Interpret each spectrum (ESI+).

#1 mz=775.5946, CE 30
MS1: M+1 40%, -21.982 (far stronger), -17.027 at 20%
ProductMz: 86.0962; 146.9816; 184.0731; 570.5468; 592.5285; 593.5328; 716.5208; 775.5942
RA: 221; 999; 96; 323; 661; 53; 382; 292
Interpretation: Ion formula probably C42H84N2O8P+. Another ion of the same compound would help confirm this. Confidence 0.75. Observed at 711 s.
Peak formulas, by exact mass: 775.5942: precursor; 716.5208: C39H75NO8P+ (loss of C3H9N); 592.5285: C37H70NO4+; 570.5468: C38H70N2O+•; 184.0731: C5H15NO4P+; 86.0962: C5H12N+

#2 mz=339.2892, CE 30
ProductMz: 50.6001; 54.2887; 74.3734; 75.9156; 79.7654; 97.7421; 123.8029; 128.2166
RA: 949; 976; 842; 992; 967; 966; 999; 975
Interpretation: Ion formula probably C21H39O3+. Possibly formed in the source. Much of the strong signal is not assigned to this ion. The spectrum may be mixed. Observed at 712 s.

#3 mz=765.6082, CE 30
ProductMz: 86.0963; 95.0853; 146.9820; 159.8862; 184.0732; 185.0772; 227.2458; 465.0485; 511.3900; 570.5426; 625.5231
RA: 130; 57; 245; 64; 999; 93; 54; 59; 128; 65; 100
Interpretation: Fragments with one fitting formula: 95.0853 C7H11+, 86.0963 C5H12N+. The spectrum may be mixed. Observed at 713 s.

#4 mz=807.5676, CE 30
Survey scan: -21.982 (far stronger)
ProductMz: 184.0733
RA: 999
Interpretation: Ion formula probably C44H82NNaO8P+. Class: Glycerophospholipids. The selected precursor is its M+1 isotope peak. Confidence 0.81. Observed at 713 s.

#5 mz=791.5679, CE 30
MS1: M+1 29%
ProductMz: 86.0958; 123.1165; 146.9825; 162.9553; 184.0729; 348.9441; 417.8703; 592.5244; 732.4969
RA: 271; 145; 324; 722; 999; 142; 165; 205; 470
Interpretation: Fragments with one fitting formula: 123.1165 C9H15+, 86.0958 C5H12N+. Observed at 714 s.

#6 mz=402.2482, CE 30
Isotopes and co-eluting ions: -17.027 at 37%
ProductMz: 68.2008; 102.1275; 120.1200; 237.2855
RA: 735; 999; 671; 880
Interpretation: Ion formula probably C20H36NO7+. Another ion of the same compound would help confirm this. Much of the strong signal is not assigned to this ion. Observed at 715 s.

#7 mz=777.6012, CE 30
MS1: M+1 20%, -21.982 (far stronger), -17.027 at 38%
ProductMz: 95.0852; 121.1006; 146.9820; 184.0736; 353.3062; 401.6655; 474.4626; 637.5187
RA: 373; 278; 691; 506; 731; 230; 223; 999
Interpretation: Fragments with one fitting formula: 121.1006 C9H13+, 95.0852 C7H11+. Observed at 716 s.

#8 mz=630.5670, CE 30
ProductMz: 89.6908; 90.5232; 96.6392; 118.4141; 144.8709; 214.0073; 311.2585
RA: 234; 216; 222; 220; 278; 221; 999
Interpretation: Ion formula probably C37H76NO6+. This scan alone may not settle the call. Much of the strong signal is not assigned to this ion. The spectrum may be mixed. Observed at 718 s.

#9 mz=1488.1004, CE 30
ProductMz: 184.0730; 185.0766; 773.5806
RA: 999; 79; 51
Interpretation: Tentatively CCCCCCC=CCCCCCCCC(=O)OCC(COP(=O)(O)OCCN(C)C)OC(=O)CCCCCCCCC=CCCCCCCC or a related isomer (C41H78NO8P, [2M+H]+). Class: Glycerophospholipids. Another ion of the same compound would help confirm this. Confidence 0.51. Observed at 719 s.
Peak formulas, by exact mass: 184.0730: C5H15NO4P+

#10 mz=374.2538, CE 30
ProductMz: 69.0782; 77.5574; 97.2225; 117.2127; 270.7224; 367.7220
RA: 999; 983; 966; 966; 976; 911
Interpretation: Ion formula probably C19H36NO6+. This scan alone may not settle the call. Much of the strong signal is not assigned to this ion. The spectrum may be mixed. Observed at 720 s.

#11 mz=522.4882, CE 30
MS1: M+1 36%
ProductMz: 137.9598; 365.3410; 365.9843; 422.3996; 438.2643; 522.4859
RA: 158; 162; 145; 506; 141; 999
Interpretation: Ion formula probably C33H64NO3+. Confidence 0.51. Observed at 720 s.
Peak formulas, by exact mass: 522.4859: precursor; 422.3996: C27H52NO2+; 365.3410: C24H45O2+

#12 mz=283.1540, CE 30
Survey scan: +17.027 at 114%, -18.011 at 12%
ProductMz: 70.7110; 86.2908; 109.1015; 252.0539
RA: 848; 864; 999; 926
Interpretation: Ion formula C15H23O5+; adduct and structure open. Possibly formed in the source. Much of the strong signal is not assigned to this ion. Observed at 721 s.

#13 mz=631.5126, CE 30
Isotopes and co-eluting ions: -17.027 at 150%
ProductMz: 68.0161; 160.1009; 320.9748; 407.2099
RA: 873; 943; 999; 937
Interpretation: Ion formula probably C39H68NO5+. The selected precursor is its M+1 isotope peak. Observed at 721 s.

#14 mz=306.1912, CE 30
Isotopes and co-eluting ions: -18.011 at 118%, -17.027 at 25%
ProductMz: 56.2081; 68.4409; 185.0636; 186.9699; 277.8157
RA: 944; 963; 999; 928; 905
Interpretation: Ion formula probably C14H28NO6+. Another ion of the same compound would help confirm this. Much of the strong signal is not assigned to this ion. Observed at 722 s.

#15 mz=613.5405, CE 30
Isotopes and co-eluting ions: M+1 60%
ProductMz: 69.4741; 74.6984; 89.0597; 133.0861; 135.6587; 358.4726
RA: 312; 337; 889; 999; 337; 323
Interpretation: Likely formula C37H72O6 ([M+H]+, ion C37H73O6+). This scan alone may not settle the call. Confidence 0.79. Observed at 723 s.

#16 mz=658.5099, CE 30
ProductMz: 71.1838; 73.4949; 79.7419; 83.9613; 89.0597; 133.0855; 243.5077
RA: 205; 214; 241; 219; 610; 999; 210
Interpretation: Likely formula C33H68O11 ([M+NH4]+, ion C33H72NO11+). Confidence 0.72. Observed at 723 s.
Peak formulas, by exact mass: 133.0855: C6H13O3+; 89.0597: C4H9O2+
Structure candidates for C33H68O11 [M+NH4]+, most likely first: C13-Alcohol-10-ethoxylate, CCCCCCCCCCCCCOCCOCCOCCOCCOCCOCCOCCOCCOCCOCCO, p=26%; CCCCCCCOCCOCCOCCOCCOCCOCCOCCOCCOCCOCCOCCCCCC, p=3%; something else, p=71%

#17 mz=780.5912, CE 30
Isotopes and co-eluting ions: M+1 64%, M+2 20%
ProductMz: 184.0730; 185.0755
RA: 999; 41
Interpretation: Likely formula C45H82NO7P ([M+H]+, ion C45H83NO7P+). Class: Glycerophospholipids. Confidence 0.90. Observed at 724 s.
Peak formulas, by exact mass: 184.0730: C5H15NO4P+

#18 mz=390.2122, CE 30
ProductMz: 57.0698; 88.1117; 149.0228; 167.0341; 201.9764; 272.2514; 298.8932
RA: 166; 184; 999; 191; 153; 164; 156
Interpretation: Fragments with one fitting formula: 88.1117 C5H14N+, 57.0698 C4H9+. The spectrum may be mixed. Observed at 724 s.

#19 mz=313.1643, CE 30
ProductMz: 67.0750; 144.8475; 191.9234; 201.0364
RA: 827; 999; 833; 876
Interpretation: Ion formula probably C16H25O6+. Another ion of the same compound would help confirm this. Much of the strong signal is not assigned to this ion. The spectrum may be mixed. Observed at 725 s.

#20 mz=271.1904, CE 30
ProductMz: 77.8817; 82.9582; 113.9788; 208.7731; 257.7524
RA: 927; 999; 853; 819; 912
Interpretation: Ion formula probably C15H27O4+. Another ion of the same compound would help confirm this. Much of the strong signal is not assigned to this ion. The spectrum may be mixed. Observed at 726 s.

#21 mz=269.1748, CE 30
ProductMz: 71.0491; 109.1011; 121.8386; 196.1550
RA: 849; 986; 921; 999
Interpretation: Ion formula probably C15H25O4+. Another ion of the same compound would help confirm this. Much of the strong signal is not assigned to this ion. The spectrum may be mixed. Observed at 726 s.

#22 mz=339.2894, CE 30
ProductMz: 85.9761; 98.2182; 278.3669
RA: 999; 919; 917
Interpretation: Ion formula probably C21H39O3+. Possibly formed in the source. Much of the strong signal is not assigned to this ion. The spectrum may be mixed. Observed at 727 s.

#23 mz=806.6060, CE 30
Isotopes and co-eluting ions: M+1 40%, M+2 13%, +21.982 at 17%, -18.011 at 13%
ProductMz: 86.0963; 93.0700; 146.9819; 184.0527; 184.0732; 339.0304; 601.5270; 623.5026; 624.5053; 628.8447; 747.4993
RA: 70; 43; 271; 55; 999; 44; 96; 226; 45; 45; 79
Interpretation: Likely formula C47H84NO7P ([M+H]+, ion C47H85NO7P+). Class: Glycerophospholipids. Confidence 0.89. Observed at 729 s.
Peak formulas, by exact mass: 623.5026: C41H67O4+; 184.0732: C5H15NO4P+; 93.0700: C7H9+; 86.0963: C5H12N+

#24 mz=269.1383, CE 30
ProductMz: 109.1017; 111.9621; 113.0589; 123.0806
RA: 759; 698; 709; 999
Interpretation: Ion formula probably C14H21O5+. Confidence 0.83. The spectrum may be mixed. Observed at 729 s.
Peak formulas, by exact mass: 123.0806: C8H11O+; 113.0589: C6H9O2+; 109.1017: C8H13+

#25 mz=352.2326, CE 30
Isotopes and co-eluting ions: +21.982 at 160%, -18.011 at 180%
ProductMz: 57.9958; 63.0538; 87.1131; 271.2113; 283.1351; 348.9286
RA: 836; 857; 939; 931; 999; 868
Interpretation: Ion formula probably C16H34NO7+. Another ion of the same compound would help confirm this. Much of the strong signal is not assigned to this ion. Observed at 729 s.

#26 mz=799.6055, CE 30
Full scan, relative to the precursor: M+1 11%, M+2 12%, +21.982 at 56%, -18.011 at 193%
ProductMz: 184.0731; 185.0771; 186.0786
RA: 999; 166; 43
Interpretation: Ion formula probably C45H85NO8P+. Observed at 730 s.

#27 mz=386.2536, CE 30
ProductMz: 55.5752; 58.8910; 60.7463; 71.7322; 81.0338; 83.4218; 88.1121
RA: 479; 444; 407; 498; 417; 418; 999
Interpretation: Ion formula probably C20H36NO6+. This scan alone may not settle the call. Much of the strong signal is not assigned to this ion. The spectrum may be mixed. Observed at 730 s.

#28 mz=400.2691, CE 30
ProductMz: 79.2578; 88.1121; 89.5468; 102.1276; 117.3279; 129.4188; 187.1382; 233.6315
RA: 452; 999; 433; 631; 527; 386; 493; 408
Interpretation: Ion formula probably C21H38NO6+. Another ion of the same compound would help confirm this. Much of the strong signal is not assigned to this ion. The spectrum may be mixed. Observed at 732 s.

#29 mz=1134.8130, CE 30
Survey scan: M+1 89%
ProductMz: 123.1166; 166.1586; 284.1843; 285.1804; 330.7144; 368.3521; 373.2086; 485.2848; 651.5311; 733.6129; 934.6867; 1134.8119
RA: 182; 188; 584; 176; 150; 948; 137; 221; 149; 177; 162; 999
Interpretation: Fragments with one fitting formula: 166.1586 C11H20N+, 123.1166 C9H15+. Observed at 733 s.

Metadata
Instrument: Thermo Orbitrap ID-X Tribrid
Run type: pooled QC
Method: positive mode lipidomics, C18
This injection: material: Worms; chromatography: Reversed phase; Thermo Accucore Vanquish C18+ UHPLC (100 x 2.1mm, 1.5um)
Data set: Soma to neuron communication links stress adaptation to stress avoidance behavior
